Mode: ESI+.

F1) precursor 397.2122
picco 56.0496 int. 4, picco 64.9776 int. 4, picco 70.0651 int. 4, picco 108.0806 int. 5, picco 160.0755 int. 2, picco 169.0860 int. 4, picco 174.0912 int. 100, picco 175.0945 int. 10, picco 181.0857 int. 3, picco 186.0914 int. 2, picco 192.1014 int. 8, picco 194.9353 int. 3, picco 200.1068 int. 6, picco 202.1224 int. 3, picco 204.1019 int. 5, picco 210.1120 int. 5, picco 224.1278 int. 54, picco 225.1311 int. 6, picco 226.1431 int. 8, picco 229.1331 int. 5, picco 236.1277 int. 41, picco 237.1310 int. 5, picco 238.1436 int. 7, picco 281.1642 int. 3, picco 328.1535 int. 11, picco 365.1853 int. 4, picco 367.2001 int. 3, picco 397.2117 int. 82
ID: [M+H]+ of C23H28N2O4; best candidate, uncertain: Paynantheine, C=CC1CN2CCc3c([nH]c4cccc(OC)c34)C2CC1C(=COC)C(=O)OC. Likely class: Corynanthean-type alkaloids. Confidence 0.52. Retention time: 242 s.
Structure candidates for C23H28N2O4 [M+H]+, most likely first: Paynantheine, C=CC1CN2CCc3c([nH]c4cccc(OC)c34)C2CC1C(=COC)C(=O)OC (0.52) | other (0.48)
Peak assignments: 397.2117 = precursor | 328.1535 = C19H22NO4+ (C4H7N lost) | 238.1436 = C13H20NO3+ | 236.1277 = C13H18NO3+ | 229.1331 = C14H17N2O+ | 226.1431 = C12H20NO3+ | 224.1278 = C12H18NO3+ | 210.1120 = C11H16NO3+ | 204.1019 = C12H14NO2+ | 200.1068 = C13H14NO+ | 192.1014 = C11H14NO2+ | 174.0912 = C11H12NO+ | 169.0860 = C9H13O3+ | 108.0806 = C7H10N+

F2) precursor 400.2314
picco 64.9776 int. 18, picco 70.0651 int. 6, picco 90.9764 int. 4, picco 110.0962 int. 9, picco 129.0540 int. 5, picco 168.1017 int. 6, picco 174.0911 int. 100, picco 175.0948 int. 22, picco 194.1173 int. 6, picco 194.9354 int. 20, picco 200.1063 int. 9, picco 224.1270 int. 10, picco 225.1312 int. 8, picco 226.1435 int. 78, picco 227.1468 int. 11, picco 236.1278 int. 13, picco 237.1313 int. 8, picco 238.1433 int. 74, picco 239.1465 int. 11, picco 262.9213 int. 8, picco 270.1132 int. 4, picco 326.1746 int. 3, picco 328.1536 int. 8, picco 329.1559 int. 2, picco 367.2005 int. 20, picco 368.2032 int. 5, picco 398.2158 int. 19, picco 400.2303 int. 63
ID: Small ions: 110.0962 C7H12N+, 70.0651 C4H8N+. Retention time: 242 s.

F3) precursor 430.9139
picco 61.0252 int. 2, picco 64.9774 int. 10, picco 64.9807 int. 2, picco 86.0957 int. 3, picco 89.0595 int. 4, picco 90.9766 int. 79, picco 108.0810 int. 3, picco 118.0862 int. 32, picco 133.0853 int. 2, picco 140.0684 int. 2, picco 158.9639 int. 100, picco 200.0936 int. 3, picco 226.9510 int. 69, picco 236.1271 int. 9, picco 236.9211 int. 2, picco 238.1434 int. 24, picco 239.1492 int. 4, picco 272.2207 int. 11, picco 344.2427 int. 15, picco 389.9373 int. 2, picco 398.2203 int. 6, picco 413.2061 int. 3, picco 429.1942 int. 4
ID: Reads as salt cluster ion (C6H6O12Na7+). Confidence 0.84. Retention time: 242 s.

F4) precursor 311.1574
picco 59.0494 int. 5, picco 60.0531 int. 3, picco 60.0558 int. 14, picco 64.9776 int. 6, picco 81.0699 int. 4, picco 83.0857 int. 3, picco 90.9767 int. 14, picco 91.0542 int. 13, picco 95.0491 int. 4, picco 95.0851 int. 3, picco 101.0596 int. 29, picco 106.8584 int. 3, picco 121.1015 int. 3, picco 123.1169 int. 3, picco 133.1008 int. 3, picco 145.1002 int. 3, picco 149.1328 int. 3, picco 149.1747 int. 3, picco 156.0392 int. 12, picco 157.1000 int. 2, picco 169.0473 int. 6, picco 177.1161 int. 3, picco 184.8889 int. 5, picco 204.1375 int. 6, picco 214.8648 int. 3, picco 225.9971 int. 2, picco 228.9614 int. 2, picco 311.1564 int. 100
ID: Small ions: 133.1008 C10H13+, 123.1169 C9H15+, 121.1015 C9H13+, 95.0851 C7H11+, 95.0491 C6H7O+, 91.0542 C7H7+, 83.0857 C6H11+, 81.0699 C6H9+, 59.0494 C3H7O+. Often a marker: 91.0542 (benzyl or tropylium); isomers are possible. Retention time: 245 s.

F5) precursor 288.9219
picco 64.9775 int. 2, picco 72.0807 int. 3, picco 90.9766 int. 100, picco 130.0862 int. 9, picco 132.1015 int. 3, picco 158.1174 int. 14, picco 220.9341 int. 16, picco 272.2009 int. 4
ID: Likely inorganic or metal-containing ion. Confidence 0.80. Retention time: 248 s.

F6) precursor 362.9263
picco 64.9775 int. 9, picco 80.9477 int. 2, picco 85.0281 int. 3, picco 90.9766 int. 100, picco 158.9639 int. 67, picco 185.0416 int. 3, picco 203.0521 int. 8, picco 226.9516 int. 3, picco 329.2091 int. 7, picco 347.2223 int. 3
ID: Reads as salt cluster ion (C5H5O10Na6+). Confidence 0.94. Retention time: 250 s.

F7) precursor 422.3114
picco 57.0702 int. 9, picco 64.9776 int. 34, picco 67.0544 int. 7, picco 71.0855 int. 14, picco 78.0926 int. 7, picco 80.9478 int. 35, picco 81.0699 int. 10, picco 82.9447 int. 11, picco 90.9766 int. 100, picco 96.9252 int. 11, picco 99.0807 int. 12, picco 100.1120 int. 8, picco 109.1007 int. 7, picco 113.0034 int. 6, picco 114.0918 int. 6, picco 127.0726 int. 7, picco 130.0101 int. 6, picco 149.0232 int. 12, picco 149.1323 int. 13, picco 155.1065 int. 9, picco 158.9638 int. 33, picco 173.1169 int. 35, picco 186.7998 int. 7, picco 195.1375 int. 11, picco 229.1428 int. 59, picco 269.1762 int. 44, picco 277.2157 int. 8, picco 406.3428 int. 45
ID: Small ions: 155.1065 C9H15O2+, 149.1323 C11H17+, 114.0918 C6H12NO+, 109.1007 C8H13+, 100.1120 C6H14N+, 99.0807 C6H11O+, 81.0699 C6H9+, 71.0855 C5H11+, 67.0544 C5H7+, 57.0702 C4H9+. Retention time: 253 s.

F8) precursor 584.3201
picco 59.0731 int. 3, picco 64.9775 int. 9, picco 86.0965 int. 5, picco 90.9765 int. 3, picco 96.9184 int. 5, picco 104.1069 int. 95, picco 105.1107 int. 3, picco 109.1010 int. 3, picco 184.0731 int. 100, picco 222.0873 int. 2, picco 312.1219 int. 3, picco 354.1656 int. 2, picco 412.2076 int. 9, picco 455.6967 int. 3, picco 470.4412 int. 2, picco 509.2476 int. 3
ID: Small ions: 104.1069 C5H14NO+. Often a marker: 104.1069 (choline); isomers are possible. Ranked ion formulas (unconfirmed): C33H46NO8+ 0.36. Retention time: 256 s.

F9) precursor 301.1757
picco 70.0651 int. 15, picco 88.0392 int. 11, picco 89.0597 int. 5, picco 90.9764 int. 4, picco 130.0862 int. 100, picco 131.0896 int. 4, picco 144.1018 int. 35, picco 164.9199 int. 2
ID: Likely formula C14H24N2O5 ([M+H]+, ion C14H25N2O5+). Likely class: Carboxylic acids and derivatives. Confidence 0.83. Retention time: 256 s.
Peak assignments: 144.1018 = C7H14NO2+ | 130.0862 = C6H12NO2+ | 89.0597 = C4H9O2+ | 88.0392 = C3H6NO2+ | 70.0651 = C4H8N+

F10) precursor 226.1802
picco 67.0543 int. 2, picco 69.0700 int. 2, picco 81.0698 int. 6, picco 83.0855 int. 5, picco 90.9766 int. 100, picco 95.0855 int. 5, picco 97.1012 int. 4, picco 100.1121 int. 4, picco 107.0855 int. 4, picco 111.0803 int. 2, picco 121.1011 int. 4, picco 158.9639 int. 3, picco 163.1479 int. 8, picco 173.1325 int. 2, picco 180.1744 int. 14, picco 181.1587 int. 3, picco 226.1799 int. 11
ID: Tentative composition C13H24NO2+. Much of the strong signal is not assigned to this ion. Retention time: 262 s.

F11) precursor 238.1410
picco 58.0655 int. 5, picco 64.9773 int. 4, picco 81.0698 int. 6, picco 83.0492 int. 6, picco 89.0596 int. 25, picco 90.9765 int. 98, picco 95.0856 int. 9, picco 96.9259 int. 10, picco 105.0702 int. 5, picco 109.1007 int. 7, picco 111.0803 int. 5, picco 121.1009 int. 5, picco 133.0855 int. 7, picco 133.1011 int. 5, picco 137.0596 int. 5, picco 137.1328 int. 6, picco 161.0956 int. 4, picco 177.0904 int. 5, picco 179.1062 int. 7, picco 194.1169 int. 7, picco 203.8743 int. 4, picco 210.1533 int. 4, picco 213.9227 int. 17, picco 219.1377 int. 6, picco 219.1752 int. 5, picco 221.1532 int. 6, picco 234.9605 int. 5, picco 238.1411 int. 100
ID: Ion formula C11H21NNaO3+; adduct and structure open. This ion alone may not settle the call. Retention time: 267 s.

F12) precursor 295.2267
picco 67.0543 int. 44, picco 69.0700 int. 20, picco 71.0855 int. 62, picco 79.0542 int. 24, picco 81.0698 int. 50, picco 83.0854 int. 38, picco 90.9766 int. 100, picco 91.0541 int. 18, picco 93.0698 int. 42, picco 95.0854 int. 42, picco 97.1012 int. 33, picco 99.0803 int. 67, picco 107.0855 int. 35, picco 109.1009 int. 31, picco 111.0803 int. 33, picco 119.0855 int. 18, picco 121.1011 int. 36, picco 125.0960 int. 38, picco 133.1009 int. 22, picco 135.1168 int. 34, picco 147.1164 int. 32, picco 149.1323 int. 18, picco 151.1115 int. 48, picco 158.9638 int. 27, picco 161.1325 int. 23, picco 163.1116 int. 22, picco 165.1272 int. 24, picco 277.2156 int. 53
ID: Ion formula C18H31O3+; adduct and structure open. Confidence 1.00. Retention time: 268 s.
Peak assignments: 277.2156 = C18H29O2+ (H2O lost) | 165.1272 = C11H17O+ | 163.1116 = C11H15O+ | 161.1325 = C12H17+ | 151.1115 = C10H15O+ | 149.1323 = C11H17+ | 147.1164 = C11H15+ | 135.1168 = C10H15+ | 133.1009 = C10H13+ | 125.0960 = C8H13O+ | 121.1011 = C9H13+ | 119.0855 = C9H11+ | 111.0803 = C7H11O+ | 109.1009 = C8H13+ | 107.0855 = C8H11+ | 99.0803 = C6H11O+ | 97.1012 = C7H13+ | 95.0854 = C7H11+ | 93.0698 = C7H9+ | 91.0541 = C7H7+ | 83.0854 = C6H11+ | 81.0698 = C6H9+ | 79.0542 = C6H7+ | 71.0855 = C5H11+ | 69.0700 = C5H9+ | 67.0543 = C5H7+

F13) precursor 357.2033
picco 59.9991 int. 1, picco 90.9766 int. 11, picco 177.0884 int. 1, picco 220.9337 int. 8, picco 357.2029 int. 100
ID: Tentative composition C20H30NaO4+. Retention time: 273 s.

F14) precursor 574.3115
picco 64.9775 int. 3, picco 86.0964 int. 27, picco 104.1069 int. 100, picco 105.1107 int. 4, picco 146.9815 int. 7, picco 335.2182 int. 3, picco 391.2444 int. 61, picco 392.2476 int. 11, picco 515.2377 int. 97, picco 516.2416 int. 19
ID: Tentatively the lipid LPC 18:2;O2 (C26H50NO9P, [M+Na]+). Confidence 0.78. Retention time: 276 s.
Peak assignments: 515.2377 = C23H41NaO9P+ (C3H9N lost) | 391.2444 = C21H36NaO5+ | 146.9815 = C2H5NaO4P+ | 104.1069 = C5H14NO+ | 86.0964 = C5H12N+

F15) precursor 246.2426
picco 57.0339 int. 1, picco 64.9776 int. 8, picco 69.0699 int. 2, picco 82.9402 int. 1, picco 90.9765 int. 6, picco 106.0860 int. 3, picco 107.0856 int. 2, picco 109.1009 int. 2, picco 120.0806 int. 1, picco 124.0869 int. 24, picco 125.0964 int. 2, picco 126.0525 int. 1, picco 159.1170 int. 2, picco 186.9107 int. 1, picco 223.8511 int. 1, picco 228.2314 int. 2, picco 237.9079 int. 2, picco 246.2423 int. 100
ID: Tentative composition C14H32NO2+. Retention time: 276 s.

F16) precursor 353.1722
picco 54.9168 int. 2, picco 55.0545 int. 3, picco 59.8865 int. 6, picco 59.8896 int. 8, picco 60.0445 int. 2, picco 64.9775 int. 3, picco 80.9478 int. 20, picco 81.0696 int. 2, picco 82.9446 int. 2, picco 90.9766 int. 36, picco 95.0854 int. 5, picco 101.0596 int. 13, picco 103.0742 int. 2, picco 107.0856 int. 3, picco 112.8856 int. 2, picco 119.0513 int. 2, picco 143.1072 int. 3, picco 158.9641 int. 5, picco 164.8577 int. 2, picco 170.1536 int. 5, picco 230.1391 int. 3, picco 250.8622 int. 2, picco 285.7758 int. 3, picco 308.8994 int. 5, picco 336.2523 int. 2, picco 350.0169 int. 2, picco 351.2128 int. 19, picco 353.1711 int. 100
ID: Small ions: 143.1072 C8H15O2+, 107.0856 C8H11+, 101.0596 C5H9O2+, 95.0854 C7H11+, 81.0696 C6H9+, 60.0445 C2H6NO+, 55.0545 C4H7+. Retention time: 276 s.

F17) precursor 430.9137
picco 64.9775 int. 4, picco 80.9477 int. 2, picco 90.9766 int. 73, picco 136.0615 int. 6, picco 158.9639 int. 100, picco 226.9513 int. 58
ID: Reads as salt cluster ion (C6H6O12Na7+). Confidence 0.84. Retention time: 281 s.

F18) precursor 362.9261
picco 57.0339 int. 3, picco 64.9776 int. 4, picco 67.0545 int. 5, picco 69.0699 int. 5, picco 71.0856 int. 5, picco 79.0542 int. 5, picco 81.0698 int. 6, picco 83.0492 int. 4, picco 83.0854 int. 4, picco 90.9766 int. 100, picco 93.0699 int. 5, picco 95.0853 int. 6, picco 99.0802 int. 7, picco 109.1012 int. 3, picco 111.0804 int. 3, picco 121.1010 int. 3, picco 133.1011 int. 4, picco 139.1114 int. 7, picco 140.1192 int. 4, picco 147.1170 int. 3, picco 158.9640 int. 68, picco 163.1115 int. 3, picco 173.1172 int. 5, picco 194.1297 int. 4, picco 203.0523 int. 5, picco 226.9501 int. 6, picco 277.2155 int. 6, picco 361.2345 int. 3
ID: Small ions: 95.0853 C7H11+, 93.0699 C7H9+, 81.0698 C6H9+, 67.0545 C5H7+. Retention time: 281 s.

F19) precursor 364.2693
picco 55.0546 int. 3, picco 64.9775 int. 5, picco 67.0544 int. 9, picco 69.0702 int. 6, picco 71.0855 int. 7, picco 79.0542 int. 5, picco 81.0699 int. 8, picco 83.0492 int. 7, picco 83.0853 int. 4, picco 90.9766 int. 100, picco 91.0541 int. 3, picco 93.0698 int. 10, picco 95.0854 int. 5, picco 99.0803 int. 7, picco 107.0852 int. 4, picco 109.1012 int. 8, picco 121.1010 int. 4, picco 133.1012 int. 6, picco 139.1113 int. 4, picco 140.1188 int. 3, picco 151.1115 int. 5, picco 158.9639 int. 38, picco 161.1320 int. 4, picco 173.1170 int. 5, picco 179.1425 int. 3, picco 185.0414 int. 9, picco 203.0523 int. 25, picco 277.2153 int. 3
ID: Tentative composition C18H38NO6+. This spectrum alone may not be enough to confirm it. Much of the strong signal is not assigned to this ion. Retention time: 282 s.

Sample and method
Listed for the study as a whole: Aspergillus, Cladosporium
Instrument: Q Exactive Plus
Study design: Untargeted LC-MS metabolomics of chloroform:methanol extracts of fungi (Aspergillus and Cladosporium) isolated from a cenote, including co-cultures, analysed by molecular networking. Only one run is available, so no comparison is supported.
Preparation in this study: Fungal cultures extracted with chloroform:methanol; LC-MS/MS on a Q Exactive Plus.
Method: Q Exactive Plus
Extract: chloroform:methanol
Title: Molecular Networking of coculture Aspergillus spp. NCA257, NCA276 and Cladosporium sp. NCA273
Accession: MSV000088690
